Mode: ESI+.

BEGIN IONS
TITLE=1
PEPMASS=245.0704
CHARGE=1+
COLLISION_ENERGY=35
44.0493 3
44.9791 13 CHS+
45.0334 4 C2H5O+
55.0289 5 C2H3N2+
60.0442 6 C2H6NO+
61.0475 4
70.0284 41 C3H4NO+
71.0318 13
71.9899 13 C2H2NS+
83.9898 3
88.0389 17 C3H6NO2+
89.0424 5
90.0006 7 C2H4NOS+
99.0007 18 C3H3N2S+
100.0041 7
116.0272 16 C3H6N3S+
117.0305 10
125.0038 8
126.0115 100 C4H4N3S+
127.0091 21 C5H5NOS+•
127.0149 85
128.0073 7
144.0221 33 C4H6N3OS+
145.0215 5
145.0256 26
146.0178 3
194.9426 4
204.9271 6
228.0620 6
END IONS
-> Tentative composition C8H13N4O3S+. It comes off at 141 s.
Ranked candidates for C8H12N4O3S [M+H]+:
0.14 CON=C(C(=O)NCCO)c1csc(N)n1
0.86 none of these

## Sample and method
Source: Homo sapiens
Instrument: Thermo Orbitrap Fusion Lumos Tribrid
Clinical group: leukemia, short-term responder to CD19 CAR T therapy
Time: day 28 after CAR T infusion
Material: bone marrow serum
Method: reversed-phase positive
Treatment: CD19 CAR T cell therapy
This injection: sample source: Bone marrow serum
Project: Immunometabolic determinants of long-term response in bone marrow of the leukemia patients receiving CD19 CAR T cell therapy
